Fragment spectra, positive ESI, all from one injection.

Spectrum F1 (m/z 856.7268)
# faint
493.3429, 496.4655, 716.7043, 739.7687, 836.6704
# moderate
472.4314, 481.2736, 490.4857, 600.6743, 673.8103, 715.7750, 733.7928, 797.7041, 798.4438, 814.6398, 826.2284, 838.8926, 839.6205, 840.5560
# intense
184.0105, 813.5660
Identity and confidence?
Tentative composition C49H99N3O6P+. Another ion of the same compound would help confirm this. Retention time: 3807 s.

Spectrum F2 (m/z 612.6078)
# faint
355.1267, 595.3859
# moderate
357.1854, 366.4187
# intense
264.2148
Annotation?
Tentative composition C42H78NO+. Another ion of the same compound would help confirm this. Some main peaks are unassigned, so the spectrum may be mixed. Retention time: 3761 s.

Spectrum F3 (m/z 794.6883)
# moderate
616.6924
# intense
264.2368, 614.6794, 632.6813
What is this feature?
Composition C48H92NO7+; not identified further. A better scan would help confirm this. Retention time: 3734 s.

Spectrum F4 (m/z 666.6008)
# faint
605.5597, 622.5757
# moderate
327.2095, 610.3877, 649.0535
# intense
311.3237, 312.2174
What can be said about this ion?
Tentative composition C41H80NO5+. A better scan would help confirm this. Retention time: 3782 s.

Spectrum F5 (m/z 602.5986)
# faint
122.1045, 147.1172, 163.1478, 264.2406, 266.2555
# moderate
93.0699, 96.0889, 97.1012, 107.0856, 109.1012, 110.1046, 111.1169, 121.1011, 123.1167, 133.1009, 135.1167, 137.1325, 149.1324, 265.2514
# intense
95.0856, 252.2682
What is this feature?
By mass alone: 149.1324 C11H17+, 137.1325 C10H17+, 135.1167 C10H15+, 133.1009 C10H13+, 123.1167 C9H15+, 121.1011 C9H13+, 111.1169 C8H15+, 109.1012 C8H13+, 107.0856 C8H11+, 97.1012 C7H13+, 95.0856 C7H11+, 93.0699 C7H9+. Formula: undetermined. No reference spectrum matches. Retention time: 3881 s.

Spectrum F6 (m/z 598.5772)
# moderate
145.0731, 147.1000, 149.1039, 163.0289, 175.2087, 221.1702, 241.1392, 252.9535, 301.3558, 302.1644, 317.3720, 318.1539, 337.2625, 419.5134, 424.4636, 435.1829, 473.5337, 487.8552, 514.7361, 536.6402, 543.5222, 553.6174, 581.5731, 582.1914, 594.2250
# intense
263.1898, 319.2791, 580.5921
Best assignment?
Tentative composition C37H76NO4+. A better scan would help confirm this. Retention time: 3793 s.

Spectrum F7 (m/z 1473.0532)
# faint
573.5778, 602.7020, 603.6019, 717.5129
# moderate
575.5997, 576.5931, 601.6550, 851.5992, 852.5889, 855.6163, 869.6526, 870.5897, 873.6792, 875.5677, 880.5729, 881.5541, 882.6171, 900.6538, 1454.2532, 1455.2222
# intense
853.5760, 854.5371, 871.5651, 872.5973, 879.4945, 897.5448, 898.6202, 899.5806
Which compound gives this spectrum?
Tentative composition C81H152NO17P2+. Another ion of the same compound would help confirm this. Some main peaks are unassigned, so the spectrum may be mixed. Retention time: 3891 s.

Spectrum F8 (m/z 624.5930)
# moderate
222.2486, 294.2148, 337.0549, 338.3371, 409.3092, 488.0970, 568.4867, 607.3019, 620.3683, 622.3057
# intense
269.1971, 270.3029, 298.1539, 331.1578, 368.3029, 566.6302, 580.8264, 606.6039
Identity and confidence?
Tentative composition C39H78NO4+. Retention time: 3869 s.

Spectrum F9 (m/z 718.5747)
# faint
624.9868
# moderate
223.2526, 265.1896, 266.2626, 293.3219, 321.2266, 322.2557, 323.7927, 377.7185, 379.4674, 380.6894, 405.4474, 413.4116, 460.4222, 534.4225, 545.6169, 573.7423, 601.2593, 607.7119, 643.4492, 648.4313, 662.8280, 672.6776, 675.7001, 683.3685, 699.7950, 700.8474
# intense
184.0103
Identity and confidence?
Tentative composition C40H81NO7P+. A better scan would help confirm this. Retention time: 3908 s.

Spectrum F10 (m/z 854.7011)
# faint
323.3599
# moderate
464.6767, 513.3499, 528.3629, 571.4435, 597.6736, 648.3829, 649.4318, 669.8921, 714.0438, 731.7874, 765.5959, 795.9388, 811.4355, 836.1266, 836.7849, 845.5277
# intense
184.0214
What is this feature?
Tentative composition C50H97NO7P+. A better scan would help confirm this. Retention time: 3875 s.

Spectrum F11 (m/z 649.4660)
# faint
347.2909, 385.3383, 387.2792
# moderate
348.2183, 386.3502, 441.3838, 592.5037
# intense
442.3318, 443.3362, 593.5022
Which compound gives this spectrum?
Tentative composition C42H64O3P+. The selected precursor is its M+2 isotope peak. Retention time: 3873 s.

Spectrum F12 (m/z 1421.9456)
# faint
237.2212 [C16H29O+]
# moderate
95.0857 [C7H11+], 256.9586 [C3H8NaO8P2+], 547.4724, 573.4875, 575.5030, 601.5195
# intense
274.9691 [C3H10NaO9P2+]
What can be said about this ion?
A weak lead: CL 68:5, C77H140O17P2, [M+Na]+. Another ion of the same compound would help confirm this. Retention time: 3823 s.

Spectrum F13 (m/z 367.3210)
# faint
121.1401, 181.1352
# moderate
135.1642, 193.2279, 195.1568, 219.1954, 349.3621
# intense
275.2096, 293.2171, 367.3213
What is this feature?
Composition C23H43O3+; not identified further. A better scan would help confirm this. Some main peaks are unassigned, so the spectrum may be mixed. Retention time: 3864 s.

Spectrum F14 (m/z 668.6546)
# faint
97.1013 [C7H13+], 123.1171 [C9H15+], 270.2784 [C17H36NO+]
# moderate
95.0856 [C7H11+], 109.1013 [C8H13+], 156.1382 [C9H18NO+], 252.2683 [C17H34N+], 265.2524 [C18H33O+], 269.2474 [C17H33O2+], 283.2628 [C18H35O2+], 297.2784 [C19H37O2+], 313.3010, 325.3101 [C21H41O2+], 384.3474 [C23H46NO3+], 412.3794 [C25H50NO3+], 440.4088 [C27H54NO3+]
# intense
264.2683 [C18H34N+], 282.2789 [C18H36NO+], 300.2896 [C18H38NO2+], 311.2943 [C20H39O2+], 312.2979, 318.3001 [C18H40NO3+], 368.3885 [C24H50NO+], 632.6331 [C42H82NO2+ (loss of 2 H2O)], 650.6444 [C42H84NO3+ (loss of H2O)]
What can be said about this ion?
A weak lead: Cer 42:0;O3, C42H85NO4, [M+H]+. Retention time: 3817 s.

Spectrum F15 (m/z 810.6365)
# faint
631.3027
# moderate
618.7162, 632.7550, 751.6749
# intense
630.6920 [C44H88N+ (loss of C3HO7P)], 648.7780
What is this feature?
Tentative composition C47H89NO7P+. Retention time: 3756 s.

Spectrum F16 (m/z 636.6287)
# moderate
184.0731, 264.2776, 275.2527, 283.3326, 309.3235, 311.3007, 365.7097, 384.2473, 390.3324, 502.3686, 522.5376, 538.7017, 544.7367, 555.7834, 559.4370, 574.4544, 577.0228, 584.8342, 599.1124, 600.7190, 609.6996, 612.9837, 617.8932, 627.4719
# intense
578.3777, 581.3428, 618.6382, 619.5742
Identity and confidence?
Tentative composition C41H82NO3+. A better scan would help confirm this. Retention time: 3828 s.

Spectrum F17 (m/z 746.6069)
# faint
616.5023
# moderate
185.0529, 478.5222, 605.5806, 703.8439, 728.6649
# intense
184.0606 [C8H10NO4+]
What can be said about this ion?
A weak lead: PE O-37:1, C42H84NO7P, [M+H]+. Retention time: 3779 s.

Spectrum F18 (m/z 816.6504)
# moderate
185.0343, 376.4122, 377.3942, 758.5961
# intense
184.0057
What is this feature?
Tentative composition C46H91NO8P+. A better scan would help confirm this. Retention time: 3771 s.

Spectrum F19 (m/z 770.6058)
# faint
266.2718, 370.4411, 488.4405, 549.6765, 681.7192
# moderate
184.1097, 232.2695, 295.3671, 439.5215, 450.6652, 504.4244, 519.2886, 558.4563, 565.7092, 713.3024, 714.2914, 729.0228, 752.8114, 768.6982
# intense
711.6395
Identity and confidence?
Tentative composition C44H85NO7P+. Retention time: 3910 s.

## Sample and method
Sample origin: Homo sapiens
Instrument: LTQ Orbitrap Velos
Sample: extract: MPLEx chloroform/methanol, organic phase (lipids); strain: Calu-3; treatment: mock infection; method: lipidomics LC-MS/MS, positive mode, C18 column, LTQ Orbitrap Velos; time: 48 h; material: cultured lung cells, lipid extract
Title: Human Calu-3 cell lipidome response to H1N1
